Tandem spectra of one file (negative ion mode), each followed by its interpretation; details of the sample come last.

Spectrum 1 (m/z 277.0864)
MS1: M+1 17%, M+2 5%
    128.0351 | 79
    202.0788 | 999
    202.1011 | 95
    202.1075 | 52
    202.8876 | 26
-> Ranked ion formulas (unconfirmed): C18H13O3-, score 0.39. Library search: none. Observed at 9.9 min. Energy setting: 25.

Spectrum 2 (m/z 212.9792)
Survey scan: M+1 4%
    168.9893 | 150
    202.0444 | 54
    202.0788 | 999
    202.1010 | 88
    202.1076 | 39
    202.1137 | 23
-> Ion formula C4F7O2-; adduct and structure open. Much of the strong signal is not assigned to this ion. Observed at 6.9 min. Energy setting: 25.

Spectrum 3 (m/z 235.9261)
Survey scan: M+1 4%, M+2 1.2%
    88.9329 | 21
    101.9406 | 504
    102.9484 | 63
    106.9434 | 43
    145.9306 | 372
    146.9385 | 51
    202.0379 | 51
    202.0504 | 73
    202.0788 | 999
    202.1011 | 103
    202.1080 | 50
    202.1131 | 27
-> Reads as inorganic or metal-containing ion. Estimated probability 0.80. Observed at 7.1 min. Energy setting: 25.

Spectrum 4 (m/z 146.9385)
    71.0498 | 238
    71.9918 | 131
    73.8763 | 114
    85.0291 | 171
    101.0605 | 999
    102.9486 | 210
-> No formula scored well. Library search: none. The spectrum may be mixed. Observed at 6.5 min. Energy setting: 25.

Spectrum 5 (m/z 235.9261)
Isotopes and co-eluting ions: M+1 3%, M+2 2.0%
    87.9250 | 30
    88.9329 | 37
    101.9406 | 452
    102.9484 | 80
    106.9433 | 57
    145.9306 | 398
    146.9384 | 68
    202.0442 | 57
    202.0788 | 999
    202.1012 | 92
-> Reads as inorganic or metal-containing ion. Estimated probability 0.80. Observed at 6.9 min. Energy setting: 25.

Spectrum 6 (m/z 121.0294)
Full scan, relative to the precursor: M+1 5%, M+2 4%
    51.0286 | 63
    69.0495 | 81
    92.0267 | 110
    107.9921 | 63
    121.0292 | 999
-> Ion C7H5O2-, likely [M-H]- of C7H6O2; structure open. Observed at 7.4 min. Energy setting: 25.

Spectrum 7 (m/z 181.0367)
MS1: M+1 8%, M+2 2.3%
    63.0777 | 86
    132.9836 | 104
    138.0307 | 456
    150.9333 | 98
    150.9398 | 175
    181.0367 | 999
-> Ion C6H5N4O3-, likely [M-H]- of C6H6N4O3; structure open. Observed at 9.3 min. Energy setting: 25.

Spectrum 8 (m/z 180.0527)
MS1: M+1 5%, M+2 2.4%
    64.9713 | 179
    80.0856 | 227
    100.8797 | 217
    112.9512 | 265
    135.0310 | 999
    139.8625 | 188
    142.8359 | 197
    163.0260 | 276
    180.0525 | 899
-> Tentative composition C6H6N5O2-. Estimated probability 0.77. Observed at 8.7 min. Energy setting: 25.
Possible structures for C6H7N5O2 [M-H]- (probability): NC1=NC(=O)C2NC=NC2C(=O)N1, p=20% | 2-amino-6-oxo-3,7-dihydro-1H-purine-2-carbaldehyde, NC1(C=O)NC(=O)c2[nH]cnc2N1, p=8% | 2-amino-6-oxo-2,7-dihydro-1H-purine-3-carbaldehyde, NC1NC(=O)c2[nH]cnc2N1C=O, p=6% | 2-amino-8-(hydroxymethyl)-1,7-dihydropurin-6-one, Nc1nc2nc(CO)[nH]c2c(=O)[nH]1, p=5% | not listed, p=61%
Peak formulas, by exact mass: 180.0525 = C6H6N5O2- (precursor) | 135.0310 = C5H3N4O- loss of CH3NO

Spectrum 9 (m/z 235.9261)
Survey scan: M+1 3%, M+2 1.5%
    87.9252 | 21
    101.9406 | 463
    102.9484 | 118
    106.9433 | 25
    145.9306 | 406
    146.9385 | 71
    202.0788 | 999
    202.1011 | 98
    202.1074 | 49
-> Reads as inorganic or metal-containing ion. Estimated probability 0.80. Observed at 7.4 min. Energy setting: 25.

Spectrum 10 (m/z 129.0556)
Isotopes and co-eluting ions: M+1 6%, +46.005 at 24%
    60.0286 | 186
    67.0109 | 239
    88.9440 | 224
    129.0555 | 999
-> Ion formula C6H9O3-; adduct and structure open. Observed at 7.6 min. Energy setting: 25.

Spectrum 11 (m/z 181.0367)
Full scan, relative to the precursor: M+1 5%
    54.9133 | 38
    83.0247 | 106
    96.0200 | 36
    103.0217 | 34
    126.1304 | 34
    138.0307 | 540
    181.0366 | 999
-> [M-H]- of C6H6N4O3; best candidate, uncertain: 1-methyluric acid, Cn1c(=O)[nH]c2[nH]c(=O)[nH]c2c1=O. Likely class: Imidazopyrimidines. Estimated probability 0.58. Observed at 9.4 min. Energy setting: 25.
Possible structures for C6H6N4O3 [M-H]- (probability): 1-methyluric acid, Cn1c(=O)[nH]c2[nH]c(=O)[nH]c2c1=O, p=58% | 9-Methyluric acid, Cn1c(=O)[nH]c2c(=O)[nH]c(=O)[nH]c21, p=3% | not listed, p=39%
Peak formulas, by exact mass: 181.0366 = C6H5N4O3- (precursor) | 138.0307 = C5H4N3O2- loss of HNCO | 96.0200 = C3H2N3O- loss of C3H3NO2 | 83.0247 = C3H3N2O- loss of C3H2N2O2

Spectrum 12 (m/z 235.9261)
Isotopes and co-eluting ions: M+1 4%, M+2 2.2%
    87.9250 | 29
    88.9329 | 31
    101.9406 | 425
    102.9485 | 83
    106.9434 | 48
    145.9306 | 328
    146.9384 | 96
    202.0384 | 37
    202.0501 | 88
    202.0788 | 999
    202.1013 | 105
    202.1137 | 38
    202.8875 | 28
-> Reads as inorganic or metal-containing ion. Estimated probability 0.80. Observed at 6.5 min. Energy setting: 25.

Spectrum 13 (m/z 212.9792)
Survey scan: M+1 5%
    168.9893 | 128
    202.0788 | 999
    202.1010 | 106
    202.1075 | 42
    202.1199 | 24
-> Ion formula C4F7O2-; adduct and structure open. Much of the strong signal is not assigned to this ion. Observed at 7.5 min. Energy setting: 25.

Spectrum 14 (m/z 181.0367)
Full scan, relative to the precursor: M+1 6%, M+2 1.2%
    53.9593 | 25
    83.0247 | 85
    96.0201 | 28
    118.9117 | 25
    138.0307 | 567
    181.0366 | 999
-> [M-H]- of C6H6N4O3; best candidate, uncertain: 1-methyluric acid, Cn1c(=O)[nH]c2[nH]c(=O)[nH]c2c1=O. Likely class: Imidazopyrimidines. Estimated probability 0.58. Observed at 9.5 min. Energy setting: 25.
Possible structures for C6H6N4O3 [M-H]- (probability): 1-methyluric acid, Cn1c(=O)[nH]c2[nH]c(=O)[nH]c2c1=O, p=58% | 9-Methyluric acid, Cn1c(=O)[nH]c2c(=O)[nH]c(=O)[nH]c21, p=3% | not listed, p=39%
Peak formulas, by exact mass: 181.0366 = C6H5N4O3- (precursor) | 138.0307 = C5H4N3O2- loss of HNCO | 96.0201 = C3H2N3O- loss of C3H3NO2 | 83.0247 = C3H3N2O- loss of C3H2N2O2

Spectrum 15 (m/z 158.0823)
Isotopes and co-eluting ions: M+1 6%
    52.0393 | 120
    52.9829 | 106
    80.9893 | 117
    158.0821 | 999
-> Tentative composition C7H12NO3-. Observed at 6.9 min. Energy setting: 25.

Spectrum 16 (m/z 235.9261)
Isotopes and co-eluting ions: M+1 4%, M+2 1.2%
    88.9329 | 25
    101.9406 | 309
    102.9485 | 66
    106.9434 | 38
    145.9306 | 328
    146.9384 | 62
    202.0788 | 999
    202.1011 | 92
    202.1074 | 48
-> Reads as inorganic or metal-containing ion. Estimated probability 0.80. Observed at 9.3 min. Energy setting: 25.

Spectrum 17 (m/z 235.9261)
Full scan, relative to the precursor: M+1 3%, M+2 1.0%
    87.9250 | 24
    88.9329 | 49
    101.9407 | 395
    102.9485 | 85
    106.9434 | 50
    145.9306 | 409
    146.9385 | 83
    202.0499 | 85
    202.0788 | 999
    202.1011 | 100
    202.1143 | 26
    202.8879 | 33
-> Reads as inorganic or metal-containing ion. Estimated probability 0.80. Observed at 6.6 min. Energy setting: 25.

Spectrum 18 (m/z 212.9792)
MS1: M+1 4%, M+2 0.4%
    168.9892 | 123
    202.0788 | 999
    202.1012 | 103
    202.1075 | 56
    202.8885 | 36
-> Ion formula C4F7O2-; adduct and structure open. Much of the strong signal is not assigned to this ion. Observed at 6.5 min. Energy setting: 25.

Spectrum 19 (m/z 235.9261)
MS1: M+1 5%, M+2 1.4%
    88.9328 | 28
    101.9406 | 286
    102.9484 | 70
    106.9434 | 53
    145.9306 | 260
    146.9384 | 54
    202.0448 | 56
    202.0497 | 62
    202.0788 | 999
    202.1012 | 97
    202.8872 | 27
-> Reads as inorganic or metal-containing ion. Estimated probability 0.80. Observed at 9.0 min. Energy setting: 25.

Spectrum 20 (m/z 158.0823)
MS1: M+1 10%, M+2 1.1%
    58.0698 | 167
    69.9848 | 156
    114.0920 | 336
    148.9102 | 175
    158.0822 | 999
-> Ion C7H12NO3-, likely [M-H]- of C7H13NO3; structure open. Observed at 8.3 min. Energy setting: 25.

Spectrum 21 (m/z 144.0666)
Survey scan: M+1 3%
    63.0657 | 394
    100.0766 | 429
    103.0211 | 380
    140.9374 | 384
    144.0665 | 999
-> Ion C6H10NO3-, likely [M-H]- of C6H11NO3; structure open. Observed at 7.9 min. Energy setting: 25.

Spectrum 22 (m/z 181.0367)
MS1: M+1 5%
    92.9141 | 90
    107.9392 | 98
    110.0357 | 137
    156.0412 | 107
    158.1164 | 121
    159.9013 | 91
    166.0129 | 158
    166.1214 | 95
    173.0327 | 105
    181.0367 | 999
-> Ion C6H5N4O3-, likely [M-H]- of C6H6N4O3; structure open. Observed at 7.8 min. Energy setting: 25.

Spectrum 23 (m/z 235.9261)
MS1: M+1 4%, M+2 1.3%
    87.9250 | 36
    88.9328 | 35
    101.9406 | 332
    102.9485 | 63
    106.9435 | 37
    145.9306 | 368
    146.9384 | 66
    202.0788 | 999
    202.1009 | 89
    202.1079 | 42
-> Reads as inorganic or metal-containing ion. Estimated probability 0.80. Observed at 9.8 min. Energy setting: 25.

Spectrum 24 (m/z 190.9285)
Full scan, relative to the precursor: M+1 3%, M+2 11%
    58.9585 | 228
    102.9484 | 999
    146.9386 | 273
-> Reads as inorganic or metal-containing ion. Estimated probability 0.80. Observed at 9.1 min. Energy setting: 25.

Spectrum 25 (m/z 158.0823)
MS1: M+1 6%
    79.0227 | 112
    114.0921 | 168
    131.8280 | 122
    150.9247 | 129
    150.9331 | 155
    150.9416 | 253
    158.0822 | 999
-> Ion C7H12NO3-, likely [M-H]- of C7H13NO3; structure open. Observed at 6.5 min. Energy setting: 25.

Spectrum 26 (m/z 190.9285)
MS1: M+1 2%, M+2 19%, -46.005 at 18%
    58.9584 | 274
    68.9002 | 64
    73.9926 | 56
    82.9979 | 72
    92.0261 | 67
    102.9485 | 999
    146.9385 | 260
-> Reads as inorganic or metal-containing ion. Estimated probability 0.80. Observed at 6.8 min. Energy setting: 25.

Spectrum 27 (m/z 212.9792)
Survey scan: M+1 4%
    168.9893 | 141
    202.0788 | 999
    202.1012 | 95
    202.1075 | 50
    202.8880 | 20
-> Ion formula C4F7O2-; adduct and structure open. Much of the strong signal is not assigned to this ion. Observed at 8.3 min. Energy setting: 25.

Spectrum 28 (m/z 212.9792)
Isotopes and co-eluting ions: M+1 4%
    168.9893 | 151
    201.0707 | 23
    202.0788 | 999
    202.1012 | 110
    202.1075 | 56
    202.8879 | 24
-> Ion formula C4F7O2-; adduct and structure open. Much of the strong signal is not assigned to this ion. Observed at 6.8 min. Energy setting: 25.

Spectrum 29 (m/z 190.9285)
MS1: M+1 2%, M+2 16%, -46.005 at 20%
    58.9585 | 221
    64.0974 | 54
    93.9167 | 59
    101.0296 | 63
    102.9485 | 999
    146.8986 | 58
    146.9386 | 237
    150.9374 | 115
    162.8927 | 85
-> Reads as inorganic or metal-containing ion. Estimated probability 0.80. Observed at 6.5 min. Energy setting: 25.

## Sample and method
Organism or sample type: Homo sapiens
Acquired on: Thermo Fisher Scientific Orbitrap Fusion
Material: infant stool
Clinical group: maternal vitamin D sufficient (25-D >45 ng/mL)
Extract: methanol
Sample metadata: chromatography: Reversed phase; Phenomenex Luna C18 (100 mm x 1 mm, 3-micron, 100 angstrom Pore); vitamin d status: High
Dataset: Maternal Vitamin D Status Influences Neuroactive Metabolites in Breast Milk and Shapes the Infant Gut Metabolome
